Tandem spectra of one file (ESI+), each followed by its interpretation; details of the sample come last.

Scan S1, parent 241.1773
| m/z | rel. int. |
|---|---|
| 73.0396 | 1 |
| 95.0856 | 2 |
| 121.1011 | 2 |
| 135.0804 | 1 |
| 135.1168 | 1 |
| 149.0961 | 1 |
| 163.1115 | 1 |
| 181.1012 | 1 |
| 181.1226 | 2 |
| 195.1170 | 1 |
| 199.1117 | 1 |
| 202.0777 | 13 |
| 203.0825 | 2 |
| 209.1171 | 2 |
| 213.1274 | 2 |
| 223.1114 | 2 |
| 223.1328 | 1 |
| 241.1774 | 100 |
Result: No confident match or formula. Retention 8.8 min.

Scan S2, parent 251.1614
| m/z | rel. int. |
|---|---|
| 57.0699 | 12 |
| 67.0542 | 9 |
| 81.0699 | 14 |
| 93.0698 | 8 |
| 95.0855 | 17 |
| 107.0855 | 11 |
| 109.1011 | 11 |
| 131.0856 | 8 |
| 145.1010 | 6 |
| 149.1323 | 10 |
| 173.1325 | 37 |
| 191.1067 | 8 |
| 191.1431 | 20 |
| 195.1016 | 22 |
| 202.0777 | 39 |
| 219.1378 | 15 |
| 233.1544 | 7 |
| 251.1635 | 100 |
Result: Small ions: 109.1011 C8H13+, 95.0855 C7H11+, 81.0699 C6H9+, 67.0542 C5H7+, 57.0699 C4H9+. Retention 9.1 min.

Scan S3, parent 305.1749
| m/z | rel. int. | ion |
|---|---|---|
| 119.0855 | 8 | C9H11+ |
| 145.1011 | 9 | C11H13+ |
| 171.1167 | 11 | C13H15+ |
| 185.0962 | 9 | C13H13O+ |
| 185.1324 | 10 | C14H17+ |
| 202.0777 | 81 |  |
| 203.0830 | 13 |  |
| 213.1272 | 9 | C15H17O+ loss of C3H8O3 |
| 217.1224 | 9 | C14H17O2+ loss of C4H8O2 |
| 227.1433 | 9 | C16H19O+ loss of C2H6O3 |
| 231.1379 | 11 | C15H19O2+ loss of C3H6O2 |
| 245.1175 | 19 | C15H17O3+ loss of C3H8O |
| 245.1536 | 15 | C16H21O2+ loss of C2H4O2 |
| 259.1690 | 13 | C17H23O2+ loss of CH2O2 |
| 273.1485 | 15 | C17H21O3+ loss of CH4O |
| 273.1845 | 15 |  |
| 287.1641 | 18 | C18H23O3+ loss of H2O |
| 305.1739 | 100 | precursor |
Result: Ion formula C18H25O4+; adduct and structure open. Confidence 1.00. Retention 8.8 min.

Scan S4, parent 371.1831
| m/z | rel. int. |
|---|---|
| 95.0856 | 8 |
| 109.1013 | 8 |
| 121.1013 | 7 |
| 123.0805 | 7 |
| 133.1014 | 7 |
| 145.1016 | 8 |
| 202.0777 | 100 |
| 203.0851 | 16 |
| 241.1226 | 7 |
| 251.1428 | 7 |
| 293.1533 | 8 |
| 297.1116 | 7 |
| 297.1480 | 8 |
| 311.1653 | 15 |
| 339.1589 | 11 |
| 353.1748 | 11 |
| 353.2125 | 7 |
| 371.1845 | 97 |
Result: Small ions: 145.1016 C11H13+, 133.1014 C10H13+, 123.0805 C8H11O+, 121.1013 C9H13+, 109.1013 C8H13+, 95.0856 C7H11+. Formula candidates: C20H28NaO5+, score 0.23. Retention 9.0 min.

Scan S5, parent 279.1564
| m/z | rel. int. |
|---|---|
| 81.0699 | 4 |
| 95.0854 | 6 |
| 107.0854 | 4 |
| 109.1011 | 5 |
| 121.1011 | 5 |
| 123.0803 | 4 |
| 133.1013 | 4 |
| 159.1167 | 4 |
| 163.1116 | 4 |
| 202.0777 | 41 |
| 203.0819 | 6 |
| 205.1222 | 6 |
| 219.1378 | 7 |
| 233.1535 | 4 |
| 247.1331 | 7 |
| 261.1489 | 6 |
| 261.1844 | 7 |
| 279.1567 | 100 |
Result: Ion formula C14H24NaO4+; adduct and structure open. This ion alone may not settle the call. Retention 9.1 min.

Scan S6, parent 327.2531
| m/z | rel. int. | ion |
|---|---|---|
| 69.0699 | 12 | C5H9+ |
| 81.0699 | 16 | C6H9+ |
| 85.1012 | 18 | C6H13+ |
| 93.0698 | 12 | C7H9+ |
| 95.0856 | 16 | C7H11+ |
| 98.9841 | 27 |  |
| 113.0961 | 28 | C7H13O+ |
| 121.1012 | 34 | C9H13+ |
| 139.1118 | 39 | C9H15O+ |
| 155.1068 | 13 | C9H15O2+ |
| 183.1381 | 16 | C11H19O2+ |
| 202.0777 | 100 |  |
| 203.0854 | 17 |  |
| 217.1432 | 29 | C11H21O4+ |
| 267.1378 | 17 |  |
| 277.2164 | 46 | C18H29O2+ loss of CH6O2 |
| 295.2271 | 32 | C18H31O3+ loss of CH4O |
| 309.2423 | 30 | C19H33O3+ loss of H2O |
Result: Tentative composition C19H35O4+. This scan alone may not settle the call. Confidence 0.85. Retention 8.8 min.
Candidates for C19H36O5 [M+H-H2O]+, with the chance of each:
  bempedoic acid, CC(C)(CCCCCC(O)CCCCCC(C)(C)C(=O)O)C(=O)O, p=0.18
  none of these, p=0.82

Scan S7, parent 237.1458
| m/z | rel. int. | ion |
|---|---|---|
| 93.0699 | 3 | C7H9+ |
| 95.0855 | 6 | C7H11+ |
| 107.0854 | 5 | C8H11+ |
| 109.1011 | 4 | C8H13+ |
| 121.1012 | 6 | C9H13+ |
| 135.1168 | 3 | C10H15+ |
| 159.1169 | 3 | C12H15+ loss of H7NaO3 |
| 163.1118 | 3 | C11H15O+ loss of CH7NaO2 |
| 163.1485 | 3 | C12H19+ loss of H3NaO3 |
| 177.1273 | 5 | C12H17O+ loss of H5NaO2 |
| 177.1638 | 3 |  |
| 179.1066 | 3 |  |
| 191.1433 | 3 |  |
| 202.0777 | 12 |  |
| 205.1225 | 4 |  |
| 219.1377 | 5 |  |
| 219.1742 | 5 |  |
| 237.1461 | 100 | precursor |
Result: C12H22NaO3+; most likely C12H22O3 as [M+Na]+. No structure assigned. This ion alone may not settle the call. Confidence 0.73. Retention 8.9 min.

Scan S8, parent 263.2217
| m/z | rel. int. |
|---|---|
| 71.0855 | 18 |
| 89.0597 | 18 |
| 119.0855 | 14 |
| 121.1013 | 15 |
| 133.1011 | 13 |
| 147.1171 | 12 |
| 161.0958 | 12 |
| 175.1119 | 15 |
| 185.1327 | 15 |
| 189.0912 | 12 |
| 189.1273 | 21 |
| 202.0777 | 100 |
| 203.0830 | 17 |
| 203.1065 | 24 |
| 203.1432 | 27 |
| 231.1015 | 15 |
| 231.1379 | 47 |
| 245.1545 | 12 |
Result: Small ions: 89.0597 C4H9O2+, 71.0855 C5H11+. Retention 9.0 min.

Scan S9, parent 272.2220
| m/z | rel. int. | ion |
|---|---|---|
| 57.0698 | 9 | C4H9+ |
| 71.0855 | 11 | C5H11+ |
| 90.0549 | 12 | C3H8NO2+ |
| 95.0855 | 7 | C7H11+ |
| 121.1010 | 9 | C9H13+ |
| 135.1169 | 5 | C10H15+ |
| 177.1636 | 10 | C13H21+ loss of C2H9NO3 |
| 187.2248 | 7 |  |
| 188.2286 | 6 |  |
| 194.1620 | 5 |  |
| 194.1900 | 9 | C13H24N+ loss of C2H6O3 |
| 195.1743 | 7 | C13H23O+ loss of C2H7NO2 |
| 202.0777 | 58 |  |
| 203.0811 | 12 |  |
| 212.2007 | 6 | C13H26NO+ loss of C2H4O2 |
| 212.2373 | 32 |  |
| 222.1571 | 10 |  |
| 240.1958 | 100 | C14H26NO2+ loss of CH4O |
Result: C15H30NO3+; most likely C15H29NO3 as [M+H]+. No structure assigned. Confidence 0.86. Retention 9.0 min.

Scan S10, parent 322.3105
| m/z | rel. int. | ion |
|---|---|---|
| 69.0698 | 1 |  |
| 72.0808 | 3 | C4H10N+ |
| 86.0964 | 29 | C5H12N+ |
| 95.0855 | 1 | C7H11+ |
| 97.1010 | 1 |  |
| 109.1010 | 1 |  |
| 112.1120 | 3 | C7H14N+ |
| 120.0807 | 7 | C8H10N+ |
| 131.0703 | 1 |  |
| 157.1222 | 1 |  |
| 180.1018 | 3 |  |
| 202.0777 | 15 |  |
| 203.0829 | 3 |  |
| 210.2217 | 1 |  |
| 245.1174 | 1 |  |
| 245.1565 | 1 |  |
| 262.1812 | 1 |  |
| 322.3105 | 100 | precursor |
Result: Tentative composition C21H40NO+. Confidence 0.80. Retention 9.1 min.

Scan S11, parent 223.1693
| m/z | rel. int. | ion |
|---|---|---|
| 67.0542 | 47 | C5H7+ |
| 81.0699 | 58 | C6H9+ |
| 85.0648 | 30 | C5H9O+ |
| 93.0698 | 34 | C7H9+ |
| 95.0855 | 69 | C7H11+ |
| 107.0855 | 45 | C8H11+ |
| 109.1011 | 29 | C8H13+ |
| 121.1011 | 35 | C9H13+ |
| 131.0856 | 30 |  |
| 149.0233 | 42 |  |
| 149.0962 | 24 | C10H13O+ loss of C4H10O |
| 149.1325 | 55 | C11H17+ loss of C3H6O2 |
| 163.1120 | 28 | C11H15O+ loss of C3H8O |
| 173.1325 | 74 | C13H17+ loss of CH6O2 |
| 177.1276 | 23 | C12H17O+ loss of C2H6O |
| 191.1431 | 51 | C13H19O+ loss of CH4O |
| 202.0777 | 100 |  |
| 223.1699 | 71 | precursor |
Result: Ion formula C14H23O2+; adduct and structure open. Confidence 1.00. Retention 9.1 min.

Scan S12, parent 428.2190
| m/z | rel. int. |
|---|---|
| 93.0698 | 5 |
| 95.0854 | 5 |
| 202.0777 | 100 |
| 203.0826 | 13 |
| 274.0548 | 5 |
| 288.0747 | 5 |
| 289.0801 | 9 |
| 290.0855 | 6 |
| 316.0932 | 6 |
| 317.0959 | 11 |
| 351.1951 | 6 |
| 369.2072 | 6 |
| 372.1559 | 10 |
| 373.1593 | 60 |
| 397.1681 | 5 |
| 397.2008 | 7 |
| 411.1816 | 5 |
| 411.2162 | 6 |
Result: Mass differences fit C4H8 to 372.1559. Small ions: 95.0854 C7H11+. Retention 9.1 min.

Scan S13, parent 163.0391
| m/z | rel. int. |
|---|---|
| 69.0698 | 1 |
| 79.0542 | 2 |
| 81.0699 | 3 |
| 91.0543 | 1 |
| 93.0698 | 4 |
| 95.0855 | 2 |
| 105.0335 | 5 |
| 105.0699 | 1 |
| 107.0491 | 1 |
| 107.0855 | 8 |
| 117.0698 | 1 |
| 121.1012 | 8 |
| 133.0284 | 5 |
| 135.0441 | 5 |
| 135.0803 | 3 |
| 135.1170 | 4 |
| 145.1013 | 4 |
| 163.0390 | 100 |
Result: Ion formula C9H7O3+; adduct and structure open. Retention 9.1 min.

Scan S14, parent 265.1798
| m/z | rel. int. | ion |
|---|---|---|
| 81.0699 | 10 | C6H9+ |
| 95.0491 | 12 | C6H7O+ |
| 95.0854 | 10 | C7H11+ |
| 109.1012 | 11 | C8H13+ |
| 121.1013 | 9 | C9H13+ |
| 135.0803 | 9 | C9H11O+ |
| 135.1170 | 8 | C10H15+ |
| 149.0963 | 8 | C10H13O+ |
| 173.1327 | 8 | C13H17+ loss of C3H8O3 |
| 187.1481 | 8 | C14H19+ loss of C2H6O3 |
| 202.0777 | 44 |  |
| 203.0820 | 8 |  |
| 205.1224 | 16 | C13H17O2+ loss of C3H8O |
| 205.1587 | 13 | C14H21O+ loss of C2H4O2 |
| 233.1175 | 15 |  |
| 233.1535 | 36 | C15H21O2+ loss of CH4O |
| 247.1690 | 15 | C16H23O2+ loss of H2O |
| 265.1795 | 100 | precursor |
Result: C16H25O3+; most likely C16H24O3 as [M+H]+. No structure assigned. Confidence 0.85. Retention 8.9 min.

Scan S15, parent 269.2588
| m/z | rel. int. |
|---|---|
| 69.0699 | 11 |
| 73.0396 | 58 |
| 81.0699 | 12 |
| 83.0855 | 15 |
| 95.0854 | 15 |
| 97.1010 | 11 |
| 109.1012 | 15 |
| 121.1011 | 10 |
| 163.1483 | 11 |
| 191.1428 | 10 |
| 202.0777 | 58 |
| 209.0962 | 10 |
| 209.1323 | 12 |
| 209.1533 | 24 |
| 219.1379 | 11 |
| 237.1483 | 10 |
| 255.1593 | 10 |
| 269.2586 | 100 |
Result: Tentative composition C16H33N2O+. Retention 8.9 min.

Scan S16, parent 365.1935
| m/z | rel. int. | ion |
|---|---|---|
| 57.0699 | 1 | C4H9+ |
| 59.0491 | 8 | C3H7O+ |
| 109.1012 | 1 | C8H13+ |
| 115.1117 | 1 | C7H15O+ |
| 117.0911 | 1 | C6H13O2+ |
| 121.1012 | 1 | C9H13+ |
| 123.0806 | 1 | C8H11O+ |
| 173.1536 | 1 | C10H21O2+ |
| 202.0777 | 10 |  |
| 203.0828 | 1 |  |
| 259.1694 | 1 | C17H23O2+ |
| 273.1487 | 1 | C17H21O3+ loss of CH9NaO3 |
| 287.1643 | 1 | C18H23O3+ loss of H7NaO3 |
| 305.1745 | 1 | C18H25O4+ loss of H5NaO2 |
| 319.2277 | 1 |  |
| 333.1697 | 2 |  |
| 347.2214 | 1 |  |
| 365.1938 | 100 | precursor |
Result: Tentative composition C18H30NaO6+. This ion alone may not settle the call. Confidence 0.54. Retention 9.0 min.

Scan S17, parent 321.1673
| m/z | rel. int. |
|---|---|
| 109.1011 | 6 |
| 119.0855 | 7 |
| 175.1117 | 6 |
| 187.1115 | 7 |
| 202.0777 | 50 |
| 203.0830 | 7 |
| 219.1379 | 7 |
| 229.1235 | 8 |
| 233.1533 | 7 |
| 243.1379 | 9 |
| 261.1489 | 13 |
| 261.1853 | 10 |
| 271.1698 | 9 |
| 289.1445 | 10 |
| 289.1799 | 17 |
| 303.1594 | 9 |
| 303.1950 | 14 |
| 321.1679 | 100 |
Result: Ion formula C16H26NaO5+; adduct and structure open. This ion alone may not settle the call. Retention 8.9 min.

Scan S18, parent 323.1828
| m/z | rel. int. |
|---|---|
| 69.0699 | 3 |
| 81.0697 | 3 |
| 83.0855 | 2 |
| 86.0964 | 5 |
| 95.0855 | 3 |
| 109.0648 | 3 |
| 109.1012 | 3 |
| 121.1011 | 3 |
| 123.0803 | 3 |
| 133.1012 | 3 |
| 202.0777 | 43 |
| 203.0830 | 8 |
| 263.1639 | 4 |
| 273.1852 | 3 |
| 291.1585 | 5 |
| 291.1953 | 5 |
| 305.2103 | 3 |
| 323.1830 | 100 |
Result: Small ions: 133.1012 C10H13+, 123.0803 C8H11O+, 121.1011 C9H13+, 109.1012 C8H13+, 109.0648 C7H9O+, 95.0855 C7H11+, 86.0964 C5H12N+, 83.0855 C6H11+, 81.0697 C6H9+, 69.0699 C5H9+. Retention 9.1 min.

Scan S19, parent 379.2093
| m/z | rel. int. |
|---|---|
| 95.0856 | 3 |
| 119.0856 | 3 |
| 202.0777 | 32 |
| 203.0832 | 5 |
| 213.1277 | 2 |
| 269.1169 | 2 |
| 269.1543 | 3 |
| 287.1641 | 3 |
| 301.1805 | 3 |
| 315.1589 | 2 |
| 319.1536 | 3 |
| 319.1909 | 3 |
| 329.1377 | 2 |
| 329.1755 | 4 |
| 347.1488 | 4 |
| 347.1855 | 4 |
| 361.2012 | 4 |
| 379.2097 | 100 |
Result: Small ions: 119.0856 C9H11+, 95.0856 C7H11+. Formula candidates: C19H32NaO6+, score 0.09. Retention 8.9 min.

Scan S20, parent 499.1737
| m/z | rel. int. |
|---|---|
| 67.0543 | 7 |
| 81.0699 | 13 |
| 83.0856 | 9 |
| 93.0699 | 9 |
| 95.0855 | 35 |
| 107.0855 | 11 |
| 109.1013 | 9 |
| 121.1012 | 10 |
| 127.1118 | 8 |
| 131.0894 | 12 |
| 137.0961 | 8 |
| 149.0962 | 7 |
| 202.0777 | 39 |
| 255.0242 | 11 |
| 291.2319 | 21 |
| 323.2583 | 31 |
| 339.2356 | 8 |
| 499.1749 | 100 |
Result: Small ions: 149.0962 C10H13O+, 137.0961 C9H13O+, 127.1118 C8H15O+, 121.1012 C9H13+, 109.1013 C8H13+, 107.0855 C8H11+, 95.0855 C7H11+, 93.0699 C7H9+, 83.0856 C6H11+, 81.0699 C6H9+, 67.0543 C5H7+. Retention 8.9 min.

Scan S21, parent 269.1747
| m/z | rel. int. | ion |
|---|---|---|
| 71.0854 | 29 | C5H11+ |
| 83.0854 | 22 | C6H11+ |
| 85.1012 | 20 | C6H13+ |
| 95.0855 | 35 | C7H11+ |
| 109.1012 | 51 | C8H13+ |
| 123.1167 | 30 | C9H15+ |
| 139.0754 | 21 | C8H11O2+ |
| 153.0911 | 20 | C9H13O2+ |
| 163.1481 | 37 | C12H19+ |
| 165.1639 | 31 | C12H21+ |
| 167.0704 | 29 | C9H11O3+ |
| 195.1014 | 38 | C11H15O3+ loss of C4H10O |
| 202.0777 | 100 |  |
| 205.1591 | 19 | C14H21O+ loss of CH2O2 + H2O |
| 209.1186 | 20 |  |
| 209.1534 | 55 | C13H21O2+ loss of C2H4O2 |
| 251.1647 | 34 | C15H23O3+ loss of H2O |
| 269.1752 | 95 | precursor |
Result: Ion formula C15H25O4+; adduct and structure open. Confidence 1.00. Retention 8.8 min.

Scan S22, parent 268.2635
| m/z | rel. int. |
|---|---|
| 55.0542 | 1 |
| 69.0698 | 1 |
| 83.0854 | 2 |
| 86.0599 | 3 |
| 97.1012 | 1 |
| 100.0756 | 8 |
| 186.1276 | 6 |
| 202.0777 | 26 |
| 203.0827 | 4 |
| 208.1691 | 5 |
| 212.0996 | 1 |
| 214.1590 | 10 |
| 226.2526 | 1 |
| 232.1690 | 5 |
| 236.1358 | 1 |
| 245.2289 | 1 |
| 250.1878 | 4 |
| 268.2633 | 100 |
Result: Tentative composition C17H34NO+. This spectrum alone may not be enough to confirm it. Retention 8.9 min.

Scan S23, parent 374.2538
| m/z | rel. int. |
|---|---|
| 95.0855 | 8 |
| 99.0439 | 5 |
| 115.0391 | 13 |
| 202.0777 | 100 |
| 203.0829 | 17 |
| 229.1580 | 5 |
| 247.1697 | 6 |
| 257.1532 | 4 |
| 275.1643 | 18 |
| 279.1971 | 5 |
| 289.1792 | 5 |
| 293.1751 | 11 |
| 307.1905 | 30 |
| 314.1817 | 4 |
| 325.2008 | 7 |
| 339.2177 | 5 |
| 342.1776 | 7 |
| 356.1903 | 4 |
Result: Tentative composition C19H36NO6+. This spectrum alone may not be enough to confirm it. Retention 9.0 min.

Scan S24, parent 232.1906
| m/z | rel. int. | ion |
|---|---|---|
| 57.0335 | 7 | C3H5O+ |
| 81.0700 | 12 | C6H9+ |
| 95.0855 | 8 | C7H11+ |
| 137.1325 | 26 | C10H17+ loss of C2H9NO3 |
| 147.1170 | 12 | C11H15+ loss of CH11NO3 |
| 155.1427 | 4 |  |
| 165.1274 | 10 | C11H17O+ loss of CH9NO2 |
| 172.1202 | 7 |  |
| 176.1156 | 3 |  |
| 183.1382 | 10 | C11H19O2+ loss of CH7NO |
| 186.1363 | 4 |  |
| 190.1222 | 3 |  |
| 201.1485 | 80 | C11H21O3+ loss of CH5N |
| 202.0777 | 100 |  |
| 203.0827 | 18 |  |
| 204.1109 | 4 |  |
| 214.1308 | 4 |  |
| 215.1642 | 17 | C12H23O3+ loss of NH3 |
Result: C12H26NO3+; most likely C12H22O3 as [M+NH4]+. No structure assigned. Confidence 0.88. Retention 8.8 min.

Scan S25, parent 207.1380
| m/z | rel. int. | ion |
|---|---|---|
| 95.0855 | 6 | C7H11+ |
| 105.0699 | 7 | C8H9+ |
| 107.0855 | 6 | C8H11+ |
| 119.0854 | 13 | C9H11+ loss of C4H8O2 |
| 121.1012 | 6 | C9H13+ loss of C4H6O2 |
| 123.0804 | 6 | C8H11O+ loss of C5H8O |
| 133.1011 | 13 | C10H13+ loss of C3H6O2 |
| 147.0803 | 10 | C10H11O+ loss of C3H8O |
| 147.1168 | 18 | C11H15+ loss of C2H4O2 |
| 161.0961 | 6 | C11H13O+ loss of C2H6O |
| 161.1324 | 25 | C12H17+ loss of CH2O2 |
| 165.0909 | 6 | C10H13O2+ loss of C3H6 |
| 171.1168 | 7 | C13H15+ loss of 2 H2O |
| 179.1067 | 5 | C11H15O2+ loss of C2H4 |
| 179.1431 | 22 | C12H19O+ loss of CO |
| 189.1273 | 21 | C13H17O+ loss of H2O |
| 202.0777 | 25 |  |
| 207.1378 | 100 | precursor |
Result: Ion formula C13H19O2+; adduct and structure open. Confidence 1.00. Retention 8.8 min.

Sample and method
Listed for the study as a whole: Synechococcus, environmental samples
Instrument: Orbitrap Exploris 480
Study design: An interlaboratory ring trial of LC-MS/MS on dissolved organic matter (DOM) from seawater mixed with a Synechococcus algal extract at defined proportions. The design compares sample mixes of marine DOM and algal extract, with blanks and QC mixes, to test reproducibility across laboratories.
Method: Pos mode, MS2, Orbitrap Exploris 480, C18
Material: DOM extract with medium algal extract (15 ug)
Title: DOM Interlab Ring Trial LCMS - Lab 26
Accession: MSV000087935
